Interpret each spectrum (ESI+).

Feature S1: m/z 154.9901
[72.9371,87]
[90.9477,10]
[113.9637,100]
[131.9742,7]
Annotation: Likely inorganic or metal-containing ion. Elutes at 6.5 min.

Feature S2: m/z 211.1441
[70.0652,54] <C4H8N+>
[70.9580,7]
[81.0698,8] <C6H9+>
[86.0964,55] <C5H12N+>
[95.0855,7] <C7H11+>
[98.0601,30] <C5H8NO+>
[113.9636,7]
[114.0911,6] <C6H12NO+ loss of C5H7NO>
[138.1277,8] <C9H16N+ loss of C2H3NO2>
[146.9739,16]
[169.9901,14]
[183.1496,9] <C10H19N2O+ loss of CO>
[193.9728,26]
[211.1443,100] <C11H19N2O2+ (precursor)>
Annotation: [M+H]+ of C11H18N2O2; probably Cyclo(proline-leucine), CC(C)CC1NC(=O)C2CCCN2C1=O or a near isomer. Elutes at 6.5 min.
Candidates for C11H18N2O2 [M+H]+, with the chance of each: 0.40 Cyclo(proline-leucine), CC(C)CC1NC(=O)C2CCCN2C1=O | 0.60 other

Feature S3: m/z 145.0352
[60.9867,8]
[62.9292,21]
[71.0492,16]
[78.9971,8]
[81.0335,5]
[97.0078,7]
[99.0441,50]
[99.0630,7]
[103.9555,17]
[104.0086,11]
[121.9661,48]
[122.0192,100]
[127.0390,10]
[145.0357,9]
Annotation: Likely inorganic or metal-containing ion. This scan alone may not settle the call. Elutes at 6.5 min.

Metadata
Organism or sample type: Mus musculus
Acquired on: Q Exactive
Preparation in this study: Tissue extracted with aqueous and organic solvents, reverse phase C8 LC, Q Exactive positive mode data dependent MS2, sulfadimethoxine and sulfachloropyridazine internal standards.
Health: healthy
Treatment: uninfected control
Setting: jejunum
Distance from anus: 35 cm
Method: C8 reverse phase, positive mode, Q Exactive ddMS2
Material: small intestine tissue
Time: 89 days post infection
Study: Mice GIMap Small-Intestine Positive
